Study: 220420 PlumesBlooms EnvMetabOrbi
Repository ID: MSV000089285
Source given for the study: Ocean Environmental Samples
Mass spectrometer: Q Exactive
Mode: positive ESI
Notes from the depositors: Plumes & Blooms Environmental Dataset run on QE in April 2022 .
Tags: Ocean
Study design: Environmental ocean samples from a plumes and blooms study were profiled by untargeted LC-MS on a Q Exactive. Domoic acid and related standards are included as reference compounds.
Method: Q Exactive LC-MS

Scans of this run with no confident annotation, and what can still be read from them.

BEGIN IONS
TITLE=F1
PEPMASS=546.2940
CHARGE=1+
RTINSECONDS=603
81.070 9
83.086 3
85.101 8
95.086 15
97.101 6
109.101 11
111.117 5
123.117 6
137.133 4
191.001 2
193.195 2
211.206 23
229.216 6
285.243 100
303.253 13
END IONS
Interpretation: A weak lead: SQMG 14:0, C23H44O11S, [M+NH4]+. Estimated probability 0.67.
Fragment ions: 303.253 C17H35O4+; 285.243 C17H33O3+; 229.216 C14H29O2+; 211.206 C14H27O+; 123.117 C9H15+; 111.117 C8H15+; 109.101 C8H13+; 97.101 C7H13+; 95.086 C7H11+; 85.101 C6H13+; 81.070 C6H9+

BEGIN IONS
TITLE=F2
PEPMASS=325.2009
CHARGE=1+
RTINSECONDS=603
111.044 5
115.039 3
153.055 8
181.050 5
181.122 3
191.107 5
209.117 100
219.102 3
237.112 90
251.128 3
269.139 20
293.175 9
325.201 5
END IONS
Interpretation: Ion C18H29O5+, likely [M+H]+ of C18H28O5; structure open. Estimated probability 0.84.
Fragment ions: 325.201 C18H29O5+ precursor; 293.175 C17H25O4+ loss of CH4O; 269.139 C14H21O5+ loss of C4H8; 237.112 C13H17O4+ loss of C5H12O; 209.117 C12H17O3+ loss of C6H12O2; 191.107 C12H15O2+ loss of C6H14O3; 181.050 C9H9O4+ loss of C9H20O; 153.055 C8H9O3+ loss of C10H20O2; 111.044 C6H7O2+

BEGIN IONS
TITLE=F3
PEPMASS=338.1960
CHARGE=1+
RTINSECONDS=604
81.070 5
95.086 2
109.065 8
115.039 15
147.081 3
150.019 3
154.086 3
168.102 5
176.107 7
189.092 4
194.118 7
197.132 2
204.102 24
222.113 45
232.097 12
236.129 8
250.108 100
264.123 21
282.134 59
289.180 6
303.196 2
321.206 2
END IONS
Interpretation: Ion C18H28NO5+, likely [M+H]+ of C18H27NO5; structure open. Estimated probability 0.87.
Fragment ions: 282.134 C14H20NO5+ loss of C4H8; 264.123 C14H18NO4+ loss of C4H10O; 250.108 C13H16NO4+ loss of C5H12O; 236.129 C13H18NO3+ loss of C5H10O2; 222.113 C12H16NO3+ loss of C6H12O2; 204.102 C12H14NO2+ loss of C6H14O3; 194.118 C11H16NO2+ loss of C7H12O3; 176.107 C11H14NO+ loss of C7H14O4; 168.102 C9H14NO2+ loss of C9H14O3; 115.039 C5H7O3+; 109.065 C7H9O+; 81.070 C6H9+

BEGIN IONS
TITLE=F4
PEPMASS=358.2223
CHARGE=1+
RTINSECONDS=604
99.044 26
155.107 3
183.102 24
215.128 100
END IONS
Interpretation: The ion is C18H32NO6+. This scan alone may not settle the call. Estimated probability 0.90.
Fragment ions: 215.128 C11H19O4+ loss of C7H13NO2; 183.102 C10H15O3+ loss of C8H17NO3; 99.044 C5H7O2+

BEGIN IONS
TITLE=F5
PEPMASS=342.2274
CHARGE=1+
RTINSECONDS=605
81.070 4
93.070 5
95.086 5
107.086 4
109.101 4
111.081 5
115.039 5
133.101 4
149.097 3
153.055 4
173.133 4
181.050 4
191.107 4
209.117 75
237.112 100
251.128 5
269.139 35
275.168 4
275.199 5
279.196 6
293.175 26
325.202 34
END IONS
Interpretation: Ion C18H32NO5+, likely [M+NH4]+ of C18H28O5; structure open. Estimated probability 0.92.
Fragment ions: 325.202 C18H29O5+ loss of NH3; 293.175 C17H25O4+ loss of CH7NO; 279.196 C17H27O3+ loss of CH5NO2; 269.139 C14H21O5+ loss of C4H11N; 209.117 C12H17O3+ loss of C6H15NO2; 181.050 C9H9O4+ loss of C9H23NO; 153.055 C8H9O3+ loss of C10H23NO2; 115.039 C5H7O3+; 111.081 C7H11O+; 107.086 C8H11+; 95.086 C7H11+; 93.070 C7H9+

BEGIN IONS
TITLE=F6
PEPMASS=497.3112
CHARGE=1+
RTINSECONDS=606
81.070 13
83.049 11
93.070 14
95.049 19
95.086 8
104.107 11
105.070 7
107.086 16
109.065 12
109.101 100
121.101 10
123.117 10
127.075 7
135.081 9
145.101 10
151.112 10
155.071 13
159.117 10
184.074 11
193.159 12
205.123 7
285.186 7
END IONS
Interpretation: Ion C27H45O8+, likely [M+H]+ of C27H44O8; structure open. Estimated probability 0.85.
Fragment ions: 205.123 C13H17O2+; 193.159 C13H21O+; 184.074 C9H12O4+•; 159.117 C12H15+; 155.071 C8H11O3+; 151.112 C10H15O+; 135.081 C9H11O+; 127.075 C7H11O2+; 123.117 C9H15+; 121.101 C9H13+; 109.101 C8H13+; 109.065 C7H9O+; 107.086 C8H11+; 105.070 C8H9+; 95.086 C7H11+; 95.049 C6H7O+; 93.070 C7H9+; 83.049 C5H7O+; 81.070 C6H9+

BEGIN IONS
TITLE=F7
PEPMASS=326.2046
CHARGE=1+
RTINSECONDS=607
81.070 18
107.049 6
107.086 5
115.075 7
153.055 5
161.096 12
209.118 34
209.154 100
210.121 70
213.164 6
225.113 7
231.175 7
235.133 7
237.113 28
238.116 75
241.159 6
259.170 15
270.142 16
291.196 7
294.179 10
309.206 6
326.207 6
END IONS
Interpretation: Ion formula probably C18H29O5+. What was isolated is the M+1 isotope of that ion. Estimated probability 0.73.

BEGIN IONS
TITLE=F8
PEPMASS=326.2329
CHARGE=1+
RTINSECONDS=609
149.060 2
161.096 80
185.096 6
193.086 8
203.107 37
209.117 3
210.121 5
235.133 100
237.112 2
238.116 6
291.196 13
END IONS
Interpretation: Ion C18H32NO4+, likely [M+NH4]+ of C18H28O4; structure open. Much of the strong signal is not assigned to this ion.

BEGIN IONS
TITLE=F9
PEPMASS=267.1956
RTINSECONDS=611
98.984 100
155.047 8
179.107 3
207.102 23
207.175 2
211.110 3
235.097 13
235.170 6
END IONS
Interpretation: Ion formula probably C16H27O3+. This scan alone may not settle the call. Much of the strong signal is not assigned to this ion.

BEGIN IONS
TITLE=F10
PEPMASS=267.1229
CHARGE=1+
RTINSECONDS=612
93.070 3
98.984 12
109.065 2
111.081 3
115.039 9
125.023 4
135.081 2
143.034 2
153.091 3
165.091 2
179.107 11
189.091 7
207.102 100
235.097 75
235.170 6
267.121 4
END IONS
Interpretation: Ion C14H19O5+, likely [M+H]+ of C14H18O5; structure open. Estimated probability 0.87.
Fragment ions: 267.121 C14H19O5+ precursor; 235.097 C13H15O4+ loss of CH4O; 207.102 C12H15O3+ loss of C2H4O2; 189.091 C12H13O2+ loss of C2H6O3; 179.107 C11H15O2+ loss of C3H4O3; 125.023 C6H5O3+ loss of C8H14O2; 115.039 C5H7O3+ loss of C9H12O2

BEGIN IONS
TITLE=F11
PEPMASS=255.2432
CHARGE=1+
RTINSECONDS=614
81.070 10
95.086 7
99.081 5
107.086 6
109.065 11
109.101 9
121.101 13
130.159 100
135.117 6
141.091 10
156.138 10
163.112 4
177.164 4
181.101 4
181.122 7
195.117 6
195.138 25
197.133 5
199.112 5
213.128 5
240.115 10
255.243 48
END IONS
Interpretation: Ion C15H31N2O+, likely [M+H]+ of C15H30N2O; structure open. Likely class: Organic carbonic acids and derivatives. This scan alone may not settle the call. Estimated probability 0.92.
Fragment ions: 255.243 C15H31N2O+ precursor; 177.164 C13H21+ loss of C2H10N2O; 156.138 C9H18NO+ loss of C6H13N; 135.117 C10H15+ loss of C5H16N2O; 130.159 C8H20N+ loss of C7H11NO; 121.101 C9H13+ loss of C6H18N2O; 109.101 C8H13+ loss of C7H18N2O; 109.065 C7H9O+ loss of C8H22N2; 107.086 C8H11+ loss of C7H20N2O; 99.081 C6H11O+ loss of C9H20N2; 95.086 C7H11+ loss of C8H20N2O; 81.070 C6H9+ loss of C9H22N2O
Structure candidates for C15H30N2O [M+H]+, most likely first: 1,1-dibutyl-3-cyclohexylurea, CCCCN(CCCC)C(=O)NC1CCCCC1 (0.29); 3-cyclohexyl-1,1-bis(2-methylpropyl)urea, CC(C)CN(CC(C)C)C(=O)NC1CCCCC1 (0.16); other (0.55)

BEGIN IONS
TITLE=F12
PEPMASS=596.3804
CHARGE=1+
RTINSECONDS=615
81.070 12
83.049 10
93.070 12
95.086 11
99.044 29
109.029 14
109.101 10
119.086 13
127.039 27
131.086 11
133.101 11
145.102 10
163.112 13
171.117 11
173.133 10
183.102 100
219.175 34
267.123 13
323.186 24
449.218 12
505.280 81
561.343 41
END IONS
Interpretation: Neutral losses: H2O + NH3 to 561.343. Fragments with one fitting formula: 173.133 C13H17+, 171.117 C13H15+, 163.112 C11H15O+, 131.086 C10H11+, 127.039 C6H7O3+, 119.086 C9H11+, 109.101 C8H13+, 109.029 C6H5O2+, 99.044 C5H7O2+, 95.086 C7H11+, 93.070 C7H9+, 83.049 C5H7O+, 81.070 C6H9+. Tentative formulas, best first: C32H54NO9+ 0.46.

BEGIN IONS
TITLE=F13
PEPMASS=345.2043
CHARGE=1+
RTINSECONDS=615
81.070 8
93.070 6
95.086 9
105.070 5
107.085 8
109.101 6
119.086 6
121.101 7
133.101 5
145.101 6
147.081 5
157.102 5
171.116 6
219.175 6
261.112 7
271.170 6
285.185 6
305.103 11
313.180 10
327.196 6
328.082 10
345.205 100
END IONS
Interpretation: Ion formula probably C19H30NaO4+. This ion alone may not settle the call. Estimated probability 0.66.
Fragment ions: 345.205 C19H30NaO4+ precursor; 285.185 C19H25O2+ loss of H5NaO2; 271.170 C18H23O2+ loss of CH7NaO2; 219.175 C15H23O+ loss of C4H7NaO3; 171.116 C13H15+ loss of C6H15NaO4; 157.102 C12H13+ loss of C7H17NaO4; 147.081 C10H11O+ loss of C9H19NaO3; 121.101 C9H13+; 119.086 C9H11+; 109.101 C8H13+; 107.085 C8H11+; 105.070 C8H9+; 95.086 C7H11+; 93.070 C7H9+; 81.070 C6H9+

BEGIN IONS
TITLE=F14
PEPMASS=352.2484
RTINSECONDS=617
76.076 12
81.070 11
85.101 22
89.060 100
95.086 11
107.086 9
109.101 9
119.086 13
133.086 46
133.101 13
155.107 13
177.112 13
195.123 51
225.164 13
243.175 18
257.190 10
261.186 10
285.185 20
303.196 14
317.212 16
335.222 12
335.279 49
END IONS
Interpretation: Ion C20H34NO4+, likely [M+NH4]+ of C20H30O4; structure open. Estimated probability 0.89.
Fragment ions: 335.222 C20H31O4+ loss of NH3; 317.212 C20H29O3+ loss of H2O + NH3; 303.196 C19H27O3+ loss of CH7NO; 285.185 C19H25O2+ loss of CH9NO2; 261.186 C17H25O2+ loss of C3H9NO2; 257.190 C18H25O+ loss of C2H9NO3; 243.175 C17H23O+ loss of C3H11NO3; 225.164 C17H21+ loss of C3H13NO4; 155.107 C9H15O2+ loss of C11H19NO2; 119.086 C9H11+; 109.101 C8H13+; 107.086 C8H11+; 95.086 C7H11+; 85.101 C6H13+; 81.070 C6H9+

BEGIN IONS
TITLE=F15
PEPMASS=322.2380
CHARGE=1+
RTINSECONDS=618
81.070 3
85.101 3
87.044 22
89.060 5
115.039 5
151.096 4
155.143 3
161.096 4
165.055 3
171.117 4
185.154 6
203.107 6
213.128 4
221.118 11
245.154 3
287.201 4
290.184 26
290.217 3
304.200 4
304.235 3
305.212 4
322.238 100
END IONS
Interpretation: Ion formula probably C19H32NO3+. Estimated probability 0.57.
Fragment ions: 322.238 C19H32NO3+ precursor; 305.212 C19H29O3+ loss of NH3; 287.201 C19H27O2+ loss of H2O + NH3; 245.154 C16H21O2+ loss of C3H11NO; 221.118 C13H17O3+ loss of C6H15N; 185.154 C11H21O2+ loss of C8H11NO; 171.117 C13H15+ loss of C6H17NO3; 165.055 C9H9O3+ loss of C10H23N; 161.096 C11H13O+ loss of C8H19NO2; 155.143 C10H19O+ loss of C9H13NO2; 115.039 C5H7O3+; 87.044 C4H7O2+; 85.101 C6H13+; 81.070 C6H9+

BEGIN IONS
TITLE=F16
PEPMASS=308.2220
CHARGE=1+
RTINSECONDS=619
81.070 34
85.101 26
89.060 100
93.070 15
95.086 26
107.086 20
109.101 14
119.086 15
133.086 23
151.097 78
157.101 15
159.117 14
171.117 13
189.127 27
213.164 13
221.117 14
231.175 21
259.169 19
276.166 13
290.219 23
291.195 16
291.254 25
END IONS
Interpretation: Neutral losses: NH3 to 291.195. Fragments with one fitting formula: 159.117 C12H15+, 119.086 C9H11+, 109.101 C8H13+, 107.086 C8H11+, 95.086 C7H11+, 93.070 C7H9+, 89.060 C4H9O2+, 85.101 C6H13+, 81.070 C6H9+.

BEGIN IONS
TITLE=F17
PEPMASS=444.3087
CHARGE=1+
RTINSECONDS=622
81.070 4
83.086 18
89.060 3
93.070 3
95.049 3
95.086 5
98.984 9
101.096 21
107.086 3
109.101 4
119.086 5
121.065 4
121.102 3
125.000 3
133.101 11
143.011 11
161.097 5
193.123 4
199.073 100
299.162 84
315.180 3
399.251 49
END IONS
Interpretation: Ion C20H47NO7P+, likely [M+NH4]+ of C20H43O7P; structure open. Estimated probability 0.82.
Fragment ions: 399.251 C18H40O7P+ loss of C2H7N; 299.162 C12H28O6P+ loss of C8H19NO; 199.073 C6H16O5P+; 193.123 C12H17O2+; 161.097 C11H13O+; 143.011 C2H8O5P+; 121.065 C8H9O+; 119.086 C9H11+; 109.101 C8H13+; 101.096 C6H13O+; 98.984 H4O4P+; 95.086 C7H11+; 83.086 C6H11+
Structure candidates for C20H43O7P [M+NH4]+, most likely first: CCCCCCOCCOP(=O)(OCCOCCCC)OCCOCCCC (in silico) (0.10); other (0.90)

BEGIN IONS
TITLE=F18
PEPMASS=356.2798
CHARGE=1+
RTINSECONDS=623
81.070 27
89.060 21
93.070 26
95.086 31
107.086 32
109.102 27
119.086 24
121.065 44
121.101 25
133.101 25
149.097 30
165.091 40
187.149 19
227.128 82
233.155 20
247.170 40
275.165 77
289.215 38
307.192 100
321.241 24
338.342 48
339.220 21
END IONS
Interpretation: Ion C20H38NO4+, likely [M+NH4]+ of C20H34O4; structure open. This scan alone may not settle the call. Estimated probability 0.90.
Fragment ions: 227.128 C12H19O4+ loss of C8H19N; 187.149 C14H19+ loss of C6H19NO4; 165.091 C10H13O2+ loss of C10H25NO2; 149.097 C10H13O+; 121.101 C9H13+; 121.065 C8H9O+; 119.086 C9H11+; 109.102 C8H13+; 107.086 C8H11+; 95.086 C7H11+; 93.070 C7H9+; 81.070 C6H9+
Structure candidates for C20H34O4 [M+NH4]+, most likely first: aphidicolin, CC1(CO)C(O)CCC2(C)C1CCC1CC3CC12CCC3(O)CO (0.11); other (0.89)

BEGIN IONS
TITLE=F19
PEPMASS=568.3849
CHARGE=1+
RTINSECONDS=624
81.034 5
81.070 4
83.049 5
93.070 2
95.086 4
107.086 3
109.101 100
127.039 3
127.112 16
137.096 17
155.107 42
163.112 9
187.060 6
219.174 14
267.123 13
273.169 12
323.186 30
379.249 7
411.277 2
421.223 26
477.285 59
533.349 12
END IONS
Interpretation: Ion C31H54NO8+, likely [M+NH4]+ of C31H50O8; structure open. Estimated probability 0.87.
Fragment ions: 533.349 C31H49O7+ loss of H2O + NH3; 379.249 C22H35O5+ loss of C9H19NO3; 323.186 C18H27O5+; 273.169 C14H25O5+; 267.123 C14H19O5+; 219.174 C15H23O+; 187.060 C8H11O5+; 163.112 C11H15O+; 155.107 C9H15O2+; 137.096 C9H13O+; 127.112 C8H15O+; 109.101 C8H13+; 95.086 C7H11+; 83.049 C5H7O+; 81.070 C6H9+; 81.034 C5H5O+

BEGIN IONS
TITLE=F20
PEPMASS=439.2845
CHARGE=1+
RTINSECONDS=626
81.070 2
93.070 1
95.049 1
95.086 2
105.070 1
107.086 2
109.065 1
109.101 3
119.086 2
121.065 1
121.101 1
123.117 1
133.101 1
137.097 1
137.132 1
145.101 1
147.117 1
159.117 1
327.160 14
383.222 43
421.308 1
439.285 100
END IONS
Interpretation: Ion C28H39O4+, likely [M+H]+ of C28H38O4; structure open. Estimated probability 0.83.
Fragment ions: 439.285 C28H39O4+ precursor; 383.222 C24H31O4+ loss of C4H8; 327.160 C20H23O4+ loss of C8H16; 109.101 C8H13+; 107.086 C8H11+; 95.086 C7H11+

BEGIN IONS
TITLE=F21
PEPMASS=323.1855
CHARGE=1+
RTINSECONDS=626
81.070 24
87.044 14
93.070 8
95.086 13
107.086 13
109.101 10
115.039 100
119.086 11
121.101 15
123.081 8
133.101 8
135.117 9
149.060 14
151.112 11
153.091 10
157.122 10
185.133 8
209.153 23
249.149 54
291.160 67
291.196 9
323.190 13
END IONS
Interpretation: Ion C18H27O5+, likely [M+H]+ of C18H26O5; structure open. Estimated probability 0.83.
Fragment ions: 291.160 C17H23O4+ loss of CH4O; 249.149 C15H21O3+ loss of C3H6O2; 209.153 C13H21O2+ loss of C5H6O3; 185.133 C14H17+ loss of C4H10O5; 157.122 C9H17O2+ loss of C9H10O3; 153.091 C9H13O2+ loss of C9H14O3; 151.112 C10H15O+ loss of C8H12O4; 149.060 C9H9O2+ loss of C9H18O3; 135.117 C10H15+ loss of C8H12O5; 123.081 C8H11O+; 121.101 C9H13+; 119.086 C9H11+; 115.039 C5H7O3+; 109.101 C8H13+; 107.086 C8H11+; 95.086 C7H11+; 93.070 C7H9+; 87.044 C4H7O2+; 81.070 C6H9+

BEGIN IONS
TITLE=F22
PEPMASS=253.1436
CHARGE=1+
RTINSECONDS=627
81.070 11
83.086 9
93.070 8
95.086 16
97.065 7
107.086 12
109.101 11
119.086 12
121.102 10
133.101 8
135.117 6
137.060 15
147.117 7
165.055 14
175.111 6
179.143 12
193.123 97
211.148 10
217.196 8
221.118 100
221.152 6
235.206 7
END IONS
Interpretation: Ion C14H21O4+, likely [M+H]+ of C14H20O4; structure open. Estimated probability 0.89.
Fragment ions: 221.118 C13H17O3+ loss of CH4O; 193.123 C12H17O2+ loss of C2H4O2; 179.143 C12H19O+ loss of C2H2O3; 175.111 C12H15O+ loss of C2H6O3; 165.055 C9H9O3+ loss of C5H12O; 147.117 C11H15+ loss of C3H6O4; 137.060 C8H9O2+ loss of C6H12O2; 135.117 C10H15+ loss of C4H6O4; 121.102 C9H13+ loss of C5H8O4; 119.086 C9H11+ loss of C5H10O4; 109.101 C8H13+ loss of C6H8O4; 107.086 C8H11+ loss of C6H10O4; 97.065 C6H9O+ loss of C8H12O3; 95.086 C7H11+ loss of C7H10O4; 93.070 C7H9+ loss of C7H12O4; 83.086 C6H11+ loss of C8H10O4; 81.070 C6H9+ loss of C8H12O4
Structure candidates for C14H20O4 [M+H]+, most likely first: COC(=O)CCC(=O)C1=C(C)C(=O)CCC1(C)C (in silico) (0.09); COC(=O)C1(C)CC2C(=O)CC1(C)C(=O)C2(C)C (0.07); other (0.84)
